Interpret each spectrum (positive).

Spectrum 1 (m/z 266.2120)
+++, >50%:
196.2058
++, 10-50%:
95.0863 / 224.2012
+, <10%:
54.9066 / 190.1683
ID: Ion formula probably C16H28NO2+. Elutes at 59.5 min.
Annotated peaks: 95.0863 C7H11+ loss of C9H17NO2; 196.2058 C13H26N+ loss of C3H2O2; 224.2012 C14H26NO+ loss of C2H2O

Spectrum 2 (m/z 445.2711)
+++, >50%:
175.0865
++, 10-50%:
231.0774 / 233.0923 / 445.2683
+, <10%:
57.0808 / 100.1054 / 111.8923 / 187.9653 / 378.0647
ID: Candidate ion formulas, none certain: C25H37N2O5+ 0.19. Elutes at 62.8 min.

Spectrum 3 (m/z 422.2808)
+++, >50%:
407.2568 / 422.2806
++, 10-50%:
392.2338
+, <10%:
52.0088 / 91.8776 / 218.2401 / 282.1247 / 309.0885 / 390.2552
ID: Ion formula probably C26H36N3O2+. A better scan would help confirm this. Elutes at 60.9 min.
Candidates for C26H35N3O2 [M+H]+, with the chance of each: Mazapertine, CC(C)Oc1ccccc1N1CCN(Cc2cccc(C(=O)N3CCCCC3)c2)CC1 0.21; CN(C)c1ccc2c(c1)CN(CC(=O)c1cc(C(C)(C)C)c(O)c(C(C)(C)C)c1)C2=N 0.05; CCCC(C(=O)OC)c1c(C)nc2cc(C(C)(C)C)nn2c1-c1ccc(C(C)C)cc1 0.03; other 0.71
Annotated peaks: 282.1247 C16H16N3O2+ loss of C10H20; 390.2552 C25H32N3O+ loss of CH4O; 392.2338 C24H30N3O2+ loss of C2H6; 407.2568 C25H33N3O2+•; 422.2806 precursor

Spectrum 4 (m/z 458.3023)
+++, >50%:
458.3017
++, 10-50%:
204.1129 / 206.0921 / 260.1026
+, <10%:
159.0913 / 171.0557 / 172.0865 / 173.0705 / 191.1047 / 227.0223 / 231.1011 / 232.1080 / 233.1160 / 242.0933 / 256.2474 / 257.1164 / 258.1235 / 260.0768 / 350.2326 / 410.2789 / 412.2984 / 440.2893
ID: Candidate ion formulas, none certain: C26H40N3O4+ 0.86. If right, neutral C26H39N3O4, [M+H]+. Assuming C26H40N3O4+: peaks explained: 440.2893 C26H38N3O3+, 410.2789 C25H36N3O2+, 350.2326 C20H32NO4+, 260.1026 C13H14N3O3+, 258.1235 C14H16N3O2+, 242.0933 C13H12N3O2+, 232.1080 C12H14N3O2+, 206.0921 C10H12N3O2+, 204.1129 C11H14N3O+, 173.0705 C10H9N2O+, 172.0865 C10H10N3+, 171.0557 C10H7N2O+, 159.0913 C10H11N2+. Elutes at 62.0 min.

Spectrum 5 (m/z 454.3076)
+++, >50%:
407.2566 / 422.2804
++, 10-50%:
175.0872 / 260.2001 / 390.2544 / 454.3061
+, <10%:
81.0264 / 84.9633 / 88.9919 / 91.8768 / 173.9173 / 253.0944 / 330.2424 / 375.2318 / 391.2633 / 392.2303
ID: Ion formula probably C27H40N3O3+. Elutes at 60.3 min.
Annotated peaks: 175.0872 C10H11N2O+; 260.2001 C17H26NO+ loss of C10H14N2O2; 330.2424 C21H32NO2+ loss of C6H8N2O; 375.2318 C26H31O2+ loss of CH9N3O; 390.2544 C25H32N3O+ loss of C2H8O2; 407.2566 C25H33N3O2+•; 422.2804 C26H36N3O2+ loss of CH4O; 454.3061 precursor

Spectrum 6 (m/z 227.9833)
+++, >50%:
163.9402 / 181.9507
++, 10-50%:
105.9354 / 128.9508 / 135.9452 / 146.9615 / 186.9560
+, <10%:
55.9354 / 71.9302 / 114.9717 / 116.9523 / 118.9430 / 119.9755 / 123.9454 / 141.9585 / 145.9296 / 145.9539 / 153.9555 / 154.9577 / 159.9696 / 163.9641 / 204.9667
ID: Likely inorganic or metal-containing ion. Elutes at 62.6 min.

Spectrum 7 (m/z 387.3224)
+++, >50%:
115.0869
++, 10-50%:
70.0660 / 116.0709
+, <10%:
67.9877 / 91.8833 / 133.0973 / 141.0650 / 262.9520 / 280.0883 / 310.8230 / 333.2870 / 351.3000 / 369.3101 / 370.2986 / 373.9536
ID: Tentatively 3-hydroxyhexadecanoyl ornithine, CCCCCCCCCCCCCC(O)CC(=O)NC(CCCN)C(=O)O or a related isomer (C21H42N2O4, [M+H]+). Elutes at 60.0 min.
Candidates for C21H42N2O4 [M+H]+, with the chance of each: 3-hydroxyhexadecanoyl ornithine, CCCCCCCCCCCCCC(O)CC(=O)NC(CCCN)C(=O)O 0.56; other 0.44
Annotated peaks: 70.0660 C4H8N+; 115.0869 C5H11N2O+; 116.0709 C5H10NO2+; 351.3000 C21H39N2O2+ loss of 2 H2O; 369.3101 C21H41N2O3+ loss of H2O

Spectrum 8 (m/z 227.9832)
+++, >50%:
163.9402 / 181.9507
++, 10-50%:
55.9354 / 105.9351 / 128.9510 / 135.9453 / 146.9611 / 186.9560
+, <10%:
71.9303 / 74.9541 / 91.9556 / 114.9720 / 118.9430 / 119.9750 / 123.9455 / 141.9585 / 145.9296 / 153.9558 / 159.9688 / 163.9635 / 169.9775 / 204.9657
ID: Likely inorganic or metal-containing ion. Elutes at 59.8 min.

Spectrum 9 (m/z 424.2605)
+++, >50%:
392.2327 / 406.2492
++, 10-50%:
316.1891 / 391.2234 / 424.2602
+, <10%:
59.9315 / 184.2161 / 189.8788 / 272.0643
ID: [M+H]+ of C25H33N3O3; probably COC1=CC(c2ccc[nH]2)=NC1=Cc1ccc(CCCCCCCCCCC(=O)O)[nH]1 or a near isomer. Elutes at 62.6 min.
Candidates for C25H33N3O3 [M+H]+, with the chance of each: COC1=CC(c2ccc[nH]2)=NC1=Cc1ccc(CCCCCCCCCCC(=O)O)[nH]1 0.71; other 0.29
Annotated peaks: 392.2327 C24H30N3O2+ loss of CH4O; 406.2492 C25H32N3O2+ loss of H2O; 424.2602 precursor

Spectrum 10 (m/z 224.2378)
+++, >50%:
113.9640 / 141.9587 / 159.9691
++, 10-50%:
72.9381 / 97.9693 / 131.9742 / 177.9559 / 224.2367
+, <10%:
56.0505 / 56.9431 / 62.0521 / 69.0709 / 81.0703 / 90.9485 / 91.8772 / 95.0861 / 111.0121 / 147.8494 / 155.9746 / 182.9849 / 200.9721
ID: Likely inorganic or metal-containing ion. Elutes at 61.2 min.

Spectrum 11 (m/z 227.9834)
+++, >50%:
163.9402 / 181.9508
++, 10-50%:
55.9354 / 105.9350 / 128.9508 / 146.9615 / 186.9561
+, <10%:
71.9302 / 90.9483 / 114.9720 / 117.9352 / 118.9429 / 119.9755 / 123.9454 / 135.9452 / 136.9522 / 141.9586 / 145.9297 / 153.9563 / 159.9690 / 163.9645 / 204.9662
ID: Likely inorganic or metal-containing ion. Elutes at 62.2 min.

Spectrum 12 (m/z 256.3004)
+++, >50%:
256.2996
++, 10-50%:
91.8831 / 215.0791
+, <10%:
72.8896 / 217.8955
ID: Ion formula probably C17H38N+. Elutes at 61.4 min.

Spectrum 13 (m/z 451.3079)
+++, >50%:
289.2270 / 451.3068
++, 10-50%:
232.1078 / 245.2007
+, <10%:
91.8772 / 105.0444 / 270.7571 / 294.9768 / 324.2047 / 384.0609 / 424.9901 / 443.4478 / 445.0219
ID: Ion formula probably C27H39N4O2+. Another ion of the same compound would help confirm this. Elutes at 61.1 min.
Annotated peaks: 105.0444 C6H5N2+; 232.1078 C12H14N3O2+; 245.2007 C16H25N2+; 289.2270 C18H29N2O+ loss of C9H10N2O; 451.3068 precursor

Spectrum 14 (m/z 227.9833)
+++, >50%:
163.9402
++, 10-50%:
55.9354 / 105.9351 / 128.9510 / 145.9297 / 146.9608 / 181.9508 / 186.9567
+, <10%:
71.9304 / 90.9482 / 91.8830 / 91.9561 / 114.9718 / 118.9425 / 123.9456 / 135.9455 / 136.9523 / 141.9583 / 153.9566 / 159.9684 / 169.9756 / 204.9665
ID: Likely inorganic or metal-containing ion. Elutes at 61.0 min.

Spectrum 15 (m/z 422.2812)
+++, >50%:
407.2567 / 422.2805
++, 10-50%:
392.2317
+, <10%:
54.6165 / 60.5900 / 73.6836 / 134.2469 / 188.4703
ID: Ion formula probably C26H36N3O2+. A better scan would help confirm this. Elutes at 61.0 min.
Candidates for C26H35N3O2 [M+H]+, with the chance of each: Mazapertine, CC(C)Oc1ccccc1N1CCN(Cc2cccc(C(=O)N3CCCCC3)c2)CC1 0.21; CN(C)c1ccc2c(c1)CN(CC(=O)c1cc(C(C)(C)C)c(O)c(C(C)(C)C)c1)C2=N 0.05; CCCC(C(=O)OC)c1c(C)nc2cc(C(C)(C)C)nn2c1-c1ccc(C(C)C)cc1 0.03; other 0.71
Annotated peaks: 407.2567 C25H33N3O2+•; 422.2805 precursor

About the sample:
Source: Streptomyces coelicolor
Instrument: Diones UltiMate 3000
Preparation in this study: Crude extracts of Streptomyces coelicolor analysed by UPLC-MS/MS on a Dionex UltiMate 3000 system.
Project: Streptomyces data August 2019
Tags: Streptomyces
